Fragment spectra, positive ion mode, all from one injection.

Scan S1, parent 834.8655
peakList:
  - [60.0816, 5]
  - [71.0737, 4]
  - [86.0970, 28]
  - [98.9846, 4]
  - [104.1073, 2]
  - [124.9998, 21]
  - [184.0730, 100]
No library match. Formula: undetermined. Low-mass fragments fit 86.0970 C5H12N+, 60.0816 C3H10N+. The spectrum may be mixed. Observed at 500 s. CE 40.

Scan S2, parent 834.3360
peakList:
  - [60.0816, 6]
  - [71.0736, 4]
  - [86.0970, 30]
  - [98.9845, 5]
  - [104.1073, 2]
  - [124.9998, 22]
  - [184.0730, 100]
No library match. Formula: undetermined. Low-mass fragments fit 86.0970 C5H12N+, 60.0816 C3H10N+. The spectrum may be mixed. Observed at 500 s. CE 40.

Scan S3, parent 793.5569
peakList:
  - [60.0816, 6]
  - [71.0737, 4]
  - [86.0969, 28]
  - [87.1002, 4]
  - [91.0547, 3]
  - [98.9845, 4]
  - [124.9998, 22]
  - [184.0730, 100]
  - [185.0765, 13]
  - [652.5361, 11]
Composition C45H79NO8P+; not identified further. Likely class: Glycerophospholipids. The selected precursor is its M+1 isotope peak. (p = 0.97) The spectrum may be mixed. Observed at 500 s. CE 40.

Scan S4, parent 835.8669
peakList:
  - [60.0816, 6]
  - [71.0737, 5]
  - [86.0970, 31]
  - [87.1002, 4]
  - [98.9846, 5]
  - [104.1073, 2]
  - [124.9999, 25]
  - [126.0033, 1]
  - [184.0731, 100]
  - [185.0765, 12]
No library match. Formula: undetermined. Low-mass fragments fit 86.0970 C5H12N+, 60.0816 C3H10N+. The spectrum may be mixed. Observed at 501 s. CE 40.

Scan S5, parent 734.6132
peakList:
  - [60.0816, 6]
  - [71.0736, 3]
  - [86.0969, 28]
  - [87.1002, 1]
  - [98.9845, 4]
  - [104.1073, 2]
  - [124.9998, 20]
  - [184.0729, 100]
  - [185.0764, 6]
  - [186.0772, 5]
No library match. Ranked ion formulas (unconfirmed): C40H85N3O6P+ 0.10. Low-mass fragments fit 86.0969 C5H12N+, 60.0816 C3H10N+. The spectrum may be mixed. Observed at 502 s. CE 40.

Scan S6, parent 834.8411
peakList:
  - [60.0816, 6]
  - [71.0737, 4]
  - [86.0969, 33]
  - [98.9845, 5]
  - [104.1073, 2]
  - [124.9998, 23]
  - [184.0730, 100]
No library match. Formula: undetermined. Low-mass fragments fit 86.0969 C5H12N+, 60.0816 C3H10N+. The spectrum may be mixed. Observed at 502 s. CE 40.

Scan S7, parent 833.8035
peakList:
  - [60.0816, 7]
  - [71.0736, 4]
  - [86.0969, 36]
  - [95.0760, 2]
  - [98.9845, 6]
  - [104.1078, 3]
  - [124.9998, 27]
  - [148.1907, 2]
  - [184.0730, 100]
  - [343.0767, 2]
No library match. Formula: undetermined. Low-mass fragments fit 86.0969 C5H12N+, 60.0816 C3H10N+. The spectrum may be mixed. Observed at 502 s. CE 40.

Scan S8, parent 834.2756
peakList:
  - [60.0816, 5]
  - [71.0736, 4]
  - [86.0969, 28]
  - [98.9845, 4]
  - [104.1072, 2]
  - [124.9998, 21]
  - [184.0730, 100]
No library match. Formula: undetermined. Low-mass fragments fit 86.0969 C5H12N+, 60.0816 C3H10N+. The spectrum may be mixed. Observed at 502 s. CE 40.

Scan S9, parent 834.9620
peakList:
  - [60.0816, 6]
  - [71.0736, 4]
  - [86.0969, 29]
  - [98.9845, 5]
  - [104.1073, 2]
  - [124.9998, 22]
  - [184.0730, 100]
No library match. Formula: undetermined. Low-mass fragments fit 86.0969 C5H12N+, 60.0816 C3H10N+. The spectrum may be mixed. Observed at 503 s. CE 40.

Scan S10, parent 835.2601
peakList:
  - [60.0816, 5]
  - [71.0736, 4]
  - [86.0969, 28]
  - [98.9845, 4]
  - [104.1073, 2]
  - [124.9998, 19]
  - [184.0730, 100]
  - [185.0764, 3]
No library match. Formula: undetermined. Low-mass fragments fit 86.0969 C5H12N+, 60.0816 C3H10N+. The spectrum may be mixed. Observed at 503 s. CE 40.

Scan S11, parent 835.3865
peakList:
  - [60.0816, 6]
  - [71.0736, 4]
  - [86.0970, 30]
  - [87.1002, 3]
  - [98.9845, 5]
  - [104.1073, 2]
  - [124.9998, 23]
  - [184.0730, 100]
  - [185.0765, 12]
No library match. Formula: undetermined. Low-mass fragments fit 86.0970 C5H12N+, 60.0816 C3H10N+. The spectrum may be mixed. Observed at 504 s. CE 40.

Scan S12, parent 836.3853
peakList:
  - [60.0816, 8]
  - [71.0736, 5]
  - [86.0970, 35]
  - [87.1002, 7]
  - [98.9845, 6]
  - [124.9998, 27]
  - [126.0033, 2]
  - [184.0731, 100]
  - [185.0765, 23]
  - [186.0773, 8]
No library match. Formula: undetermined. Low-mass fragments fit 86.0970 C5H12N+, 60.0816 C3H10N+. The spectrum may be mixed. Observed at 504 s. CE 40.

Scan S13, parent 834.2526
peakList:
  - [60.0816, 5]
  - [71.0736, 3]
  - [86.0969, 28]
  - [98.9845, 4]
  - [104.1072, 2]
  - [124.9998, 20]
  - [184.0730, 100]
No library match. Formula: undetermined. Low-mass fragments fit 86.0969 C5H12N+, 60.0816 C3H10N+. The spectrum may be mixed. Observed at 504 s. CE 40.

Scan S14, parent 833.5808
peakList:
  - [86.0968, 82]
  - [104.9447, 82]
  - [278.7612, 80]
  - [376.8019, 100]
Tentative composition C47H82N2O8P+. A better scan would help confirm this. Much of the strong signal is not assigned to this ion. The spectrum may be mixed. Observed at 504 s. CE 40.

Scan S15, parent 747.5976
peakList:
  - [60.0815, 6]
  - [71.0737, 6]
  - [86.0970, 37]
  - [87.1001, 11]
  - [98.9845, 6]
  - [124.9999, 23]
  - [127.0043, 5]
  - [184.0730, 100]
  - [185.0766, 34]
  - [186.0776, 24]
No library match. Ranked ion formulas (unconfirmed): C41H84N2O7P+ 0.22. Low-mass fragments fit 86.0970 C5H12N+, 60.0815 C3H10N+. Observed at 506 s. CE 40.

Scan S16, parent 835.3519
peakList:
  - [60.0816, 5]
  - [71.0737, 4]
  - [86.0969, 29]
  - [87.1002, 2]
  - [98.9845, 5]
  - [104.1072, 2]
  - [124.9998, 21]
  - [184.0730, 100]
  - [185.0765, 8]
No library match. Formula: undetermined. Low-mass fragments fit 86.0969 C5H12N+, 60.0816 C3H10N+. The spectrum may be mixed. Observed at 506 s. CE 40.

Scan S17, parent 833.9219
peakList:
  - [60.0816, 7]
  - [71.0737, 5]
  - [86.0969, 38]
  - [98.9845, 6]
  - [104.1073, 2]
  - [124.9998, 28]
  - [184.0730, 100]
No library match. Formula: undetermined. Low-mass fragments fit 86.0969 C5H12N+, 60.0816 C3H10N+. The spectrum may be mixed. Observed at 506 s. CE 40.

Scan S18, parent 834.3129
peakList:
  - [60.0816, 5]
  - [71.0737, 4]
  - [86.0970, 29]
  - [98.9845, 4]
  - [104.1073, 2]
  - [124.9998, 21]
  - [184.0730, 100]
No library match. Formula: undetermined. Low-mass fragments fit 86.0970 C5H12N+, 60.0816 C3H10N+. The spectrum may be mixed. Observed at 506 s. CE 40.

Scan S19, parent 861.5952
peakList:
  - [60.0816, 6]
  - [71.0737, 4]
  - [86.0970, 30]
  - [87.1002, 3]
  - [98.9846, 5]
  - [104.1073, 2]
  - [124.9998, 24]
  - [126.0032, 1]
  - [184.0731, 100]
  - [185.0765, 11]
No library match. Formula: undetermined. Low-mass fragments fit 86.0970 C5H12N+, 60.0816 C3H10N+. The spectrum may be mixed. Observed at 507 s. CE 40.

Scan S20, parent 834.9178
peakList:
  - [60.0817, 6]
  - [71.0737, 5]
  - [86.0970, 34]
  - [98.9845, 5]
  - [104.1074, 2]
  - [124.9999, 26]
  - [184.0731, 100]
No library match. Formula: undetermined. Low-mass fragments fit 86.0970 C5H12N+, 60.0817 C3H10N+. The spectrum may be mixed. Observed at 507 s. CE 40.

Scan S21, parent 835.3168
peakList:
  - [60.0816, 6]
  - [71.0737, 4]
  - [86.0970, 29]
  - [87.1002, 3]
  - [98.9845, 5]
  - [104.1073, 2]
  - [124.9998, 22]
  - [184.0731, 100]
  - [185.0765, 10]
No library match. Formula: undetermined. Low-mass fragments fit 86.0970 C5H12N+, 60.0816 C3H10N+. The spectrum may be mixed. Observed at 507 s. CE 40.

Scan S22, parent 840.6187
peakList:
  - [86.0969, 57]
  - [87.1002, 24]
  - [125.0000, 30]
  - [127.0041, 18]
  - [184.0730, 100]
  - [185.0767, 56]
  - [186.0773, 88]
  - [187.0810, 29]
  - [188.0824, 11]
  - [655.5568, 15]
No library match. Formula: undetermined. Low-mass fragments fit 86.0969 C5H12N+. Observed at 508 s. CE 40.

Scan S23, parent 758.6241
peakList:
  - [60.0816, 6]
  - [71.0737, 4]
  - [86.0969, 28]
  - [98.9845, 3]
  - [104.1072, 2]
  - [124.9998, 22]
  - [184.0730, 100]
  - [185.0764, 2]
Probably SM 38:2;O2, C43H85N2O6P, as [M+H]+. The selected precursor is its M+1 isotope peak. (p = 0.85) The spectrum may be mixed. Observed at 510 s. CE 40.

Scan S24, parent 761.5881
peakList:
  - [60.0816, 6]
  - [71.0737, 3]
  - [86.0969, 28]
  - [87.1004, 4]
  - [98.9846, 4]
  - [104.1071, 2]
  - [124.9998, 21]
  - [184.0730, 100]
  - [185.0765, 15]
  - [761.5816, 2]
Composition C42H83NO8P+; not identified further. Likely class: Glycerophospholipids. The selected precursor is its M+1 isotope peak. (p = 0.97). Observed at 510 s. CE 40.

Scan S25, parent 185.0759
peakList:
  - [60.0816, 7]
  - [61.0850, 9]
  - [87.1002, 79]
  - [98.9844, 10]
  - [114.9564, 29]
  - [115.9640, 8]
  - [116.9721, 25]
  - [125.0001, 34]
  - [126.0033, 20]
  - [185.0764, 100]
Composition C5H15NO4P+; not identified further. The selected precursor is its M+1 isotope peak. Observed at 510 s. CE 40.

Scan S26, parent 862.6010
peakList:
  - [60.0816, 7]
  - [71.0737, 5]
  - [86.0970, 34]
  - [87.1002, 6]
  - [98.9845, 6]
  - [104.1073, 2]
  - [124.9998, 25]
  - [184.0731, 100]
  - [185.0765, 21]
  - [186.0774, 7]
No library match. Formula: undetermined. Low-mass fragments fit 86.0970 C5H12N+, 60.0816 C3H10N+. The spectrum may be mixed. Observed at 511 s. CE 40.

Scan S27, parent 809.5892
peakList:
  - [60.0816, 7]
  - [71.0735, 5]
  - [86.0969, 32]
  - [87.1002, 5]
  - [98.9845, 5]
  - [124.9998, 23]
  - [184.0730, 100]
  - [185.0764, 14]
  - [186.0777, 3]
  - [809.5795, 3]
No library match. Formula: undetermined. Low-mass fragments fit 86.0969 C5H12N+, 60.0816 C3H10N+. Observed at 512 s. CE 40.

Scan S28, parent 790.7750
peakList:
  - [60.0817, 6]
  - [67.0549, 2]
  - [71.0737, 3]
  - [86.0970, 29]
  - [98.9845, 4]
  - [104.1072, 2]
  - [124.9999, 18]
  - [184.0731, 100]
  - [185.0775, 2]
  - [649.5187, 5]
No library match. Formula: undetermined. Low-mass fragments fit 86.0970 C5H12N+, 60.0817 C3H10N+. The spectrum may be mixed. Observed at 513 s. CE 40.

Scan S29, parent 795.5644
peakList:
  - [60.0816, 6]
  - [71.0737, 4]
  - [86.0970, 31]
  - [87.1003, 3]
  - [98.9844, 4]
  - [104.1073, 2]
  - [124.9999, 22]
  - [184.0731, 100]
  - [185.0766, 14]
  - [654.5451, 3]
Tentative composition C44H80N2O8P+. The spectrum may be mixed. Observed at 514 s. CE 40.
Assigned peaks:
184.0731 C5H15NO4P+
124.9999 C2H6O4P+
86.0970 C5H12N+
60.0816 C3H10N+

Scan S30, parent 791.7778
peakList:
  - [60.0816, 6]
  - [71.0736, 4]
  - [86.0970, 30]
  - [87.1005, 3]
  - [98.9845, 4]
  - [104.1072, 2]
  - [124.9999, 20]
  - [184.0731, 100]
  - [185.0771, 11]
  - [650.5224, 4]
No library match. Formula: undetermined. Low-mass fragments fit 86.0970 C5H12N+, 60.0816 C3H10N+. Observed at 514 s. CE 40.

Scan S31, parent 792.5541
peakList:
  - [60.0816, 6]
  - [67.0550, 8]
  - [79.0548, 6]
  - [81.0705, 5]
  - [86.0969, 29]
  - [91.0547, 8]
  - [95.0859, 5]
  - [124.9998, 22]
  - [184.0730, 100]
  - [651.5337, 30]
Tentative composition C45H79NO8P+. Likely class: Glycerophospholipids. (p = 0.85). Observed at 515 s. CE 40.
Assigned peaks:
184.0730 C5H15NO4P+
124.9998 C2H6O4P+
95.0859 C7H11+
91.0547 C7H7+
86.0969 C5H12N+
81.0705 C6H9+
79.0548 C6H7+
67.0550 C5H7+
60.0816 C3H10N+

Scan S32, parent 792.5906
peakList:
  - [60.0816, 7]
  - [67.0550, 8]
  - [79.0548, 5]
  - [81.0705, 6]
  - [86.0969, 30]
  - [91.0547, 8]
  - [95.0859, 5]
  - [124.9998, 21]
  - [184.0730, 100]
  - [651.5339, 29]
Probably PC O-38:6, C46H82NO7P, as [M+H]+. (p = 0.89) The spectrum may be mixed. Observed at 515 s. CE 40.
Assigned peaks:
184.0730 C5H15NO4P+
124.9998 C2H6O4P+
95.0859 C7H11+
91.0547 C7H7+
86.0969 C5H12N+
81.0705 C6H9+
79.0548 C6H7+
67.0550 C5H7+
60.0816 C3H10N+

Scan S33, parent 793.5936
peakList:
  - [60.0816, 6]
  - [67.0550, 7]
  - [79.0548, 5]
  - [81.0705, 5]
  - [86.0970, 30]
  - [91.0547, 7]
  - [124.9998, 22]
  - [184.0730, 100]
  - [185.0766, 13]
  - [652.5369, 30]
Probably PC O-38:6, C46H82NO7P, as [M+H]+. The selected precursor is its M+1 isotope peak. (p = 0.82) The spectrum may be mixed. Observed at 516 s. CE 40.

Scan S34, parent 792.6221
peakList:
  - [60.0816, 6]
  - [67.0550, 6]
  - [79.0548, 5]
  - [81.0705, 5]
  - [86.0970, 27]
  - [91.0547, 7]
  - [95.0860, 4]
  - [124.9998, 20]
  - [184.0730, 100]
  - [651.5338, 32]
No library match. Formula: undetermined. Low-mass fragments fit 91.0547 C7H7+, 86.0970 C5H12N+, 81.0705 C6H9+, 67.0550 C5H7+, 60.0816 C3H10N+. The spectrum may be mixed. Observed at 516 s. CE 40.

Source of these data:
Sample origin: Mus musculus
MS platform: Thermo Q Exactive Plus Orbitrap
Study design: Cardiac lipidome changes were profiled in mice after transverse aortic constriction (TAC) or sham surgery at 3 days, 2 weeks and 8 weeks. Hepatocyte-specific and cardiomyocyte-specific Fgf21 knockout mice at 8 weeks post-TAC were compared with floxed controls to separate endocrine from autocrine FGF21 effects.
Time: 2 weeks post-surgery
Treatment: sham surgery (control)
Genotype: Fgf21 floxed control (wild type)
Material: heart
Method: positive ion mode, reversed phase C18
Study: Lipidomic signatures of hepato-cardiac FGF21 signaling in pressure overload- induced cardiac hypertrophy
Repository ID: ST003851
